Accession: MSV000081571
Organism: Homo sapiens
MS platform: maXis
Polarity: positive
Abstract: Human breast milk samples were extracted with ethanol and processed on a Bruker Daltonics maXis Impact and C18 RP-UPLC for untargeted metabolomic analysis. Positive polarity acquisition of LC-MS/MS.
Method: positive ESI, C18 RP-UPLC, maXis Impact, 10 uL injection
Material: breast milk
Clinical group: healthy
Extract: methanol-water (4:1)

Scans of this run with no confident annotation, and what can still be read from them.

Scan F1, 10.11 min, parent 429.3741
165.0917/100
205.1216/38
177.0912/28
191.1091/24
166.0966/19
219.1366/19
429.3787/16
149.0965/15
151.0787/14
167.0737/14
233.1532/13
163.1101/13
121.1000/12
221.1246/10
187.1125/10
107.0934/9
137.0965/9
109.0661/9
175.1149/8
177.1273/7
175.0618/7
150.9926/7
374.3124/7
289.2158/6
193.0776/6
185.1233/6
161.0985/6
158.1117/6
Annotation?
Composition C29H49O2+; not identified further. A better scan would help confirm this.

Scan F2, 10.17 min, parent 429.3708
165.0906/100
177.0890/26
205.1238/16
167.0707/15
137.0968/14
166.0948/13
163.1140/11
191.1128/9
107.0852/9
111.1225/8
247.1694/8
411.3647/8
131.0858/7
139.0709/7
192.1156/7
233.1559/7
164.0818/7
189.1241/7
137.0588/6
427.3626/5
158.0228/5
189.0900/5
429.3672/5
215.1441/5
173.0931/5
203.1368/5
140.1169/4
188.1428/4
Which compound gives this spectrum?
Best ion formula, uncertain: C29H49O2+. (p = 0.72).
Peaks: 411.3647 C29H47O+ (H2O lost) | 247.1694 C16H23O2+ (C13H26 lost) | 215.1441 C15H19O+ | 205.1238 C13H17O2+ | 165.0906 C10H13O2+ | 137.0968 C9H13O+ | 131.0858 C10H11+ | 107.0852 C8H11+

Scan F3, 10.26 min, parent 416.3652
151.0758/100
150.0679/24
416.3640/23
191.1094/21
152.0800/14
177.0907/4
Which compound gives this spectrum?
Ranked ion formulas (unconfirmed): C24H51NO2P+ 0.17. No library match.

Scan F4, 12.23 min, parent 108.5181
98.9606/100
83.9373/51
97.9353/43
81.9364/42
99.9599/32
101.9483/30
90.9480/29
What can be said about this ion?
Reads as inorganic or metal-containing ion. (p = 0.80)

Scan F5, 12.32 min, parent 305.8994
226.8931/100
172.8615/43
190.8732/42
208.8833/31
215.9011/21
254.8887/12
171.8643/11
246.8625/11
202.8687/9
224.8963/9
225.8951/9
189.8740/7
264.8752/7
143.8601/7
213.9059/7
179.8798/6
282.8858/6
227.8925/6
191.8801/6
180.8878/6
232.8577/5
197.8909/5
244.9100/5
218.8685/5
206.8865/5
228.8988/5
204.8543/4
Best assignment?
Reads as inorganic or metal-containing ion. (p = 0.80)

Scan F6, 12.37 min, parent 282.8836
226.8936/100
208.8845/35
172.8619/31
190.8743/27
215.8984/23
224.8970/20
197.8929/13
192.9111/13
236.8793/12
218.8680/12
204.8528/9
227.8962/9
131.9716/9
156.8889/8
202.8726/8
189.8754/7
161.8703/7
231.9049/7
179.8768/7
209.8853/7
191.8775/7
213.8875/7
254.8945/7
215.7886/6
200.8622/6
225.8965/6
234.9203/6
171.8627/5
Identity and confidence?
Reads as inorganic or metal-containing ion. (p = 0.80)

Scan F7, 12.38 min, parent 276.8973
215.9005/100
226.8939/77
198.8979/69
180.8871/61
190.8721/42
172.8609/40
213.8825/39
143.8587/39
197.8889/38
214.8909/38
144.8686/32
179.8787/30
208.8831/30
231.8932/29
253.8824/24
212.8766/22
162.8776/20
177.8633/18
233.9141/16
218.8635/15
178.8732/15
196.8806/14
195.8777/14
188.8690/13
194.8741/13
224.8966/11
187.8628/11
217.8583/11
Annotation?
Reads as inorganic or metal-containing ion. (p = 0.80)

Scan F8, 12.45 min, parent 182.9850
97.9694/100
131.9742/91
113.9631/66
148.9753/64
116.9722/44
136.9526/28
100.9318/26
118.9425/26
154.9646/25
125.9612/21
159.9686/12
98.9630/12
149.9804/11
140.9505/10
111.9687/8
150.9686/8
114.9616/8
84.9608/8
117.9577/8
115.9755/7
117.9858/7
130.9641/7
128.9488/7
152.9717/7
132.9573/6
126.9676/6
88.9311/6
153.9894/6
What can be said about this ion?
Reads as inorganic or metal-containing ion. (p = 0.80)

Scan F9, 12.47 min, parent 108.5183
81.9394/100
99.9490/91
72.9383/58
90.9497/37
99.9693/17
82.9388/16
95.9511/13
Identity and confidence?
Reads as inorganic or metal-containing ion. (p = 0.80)
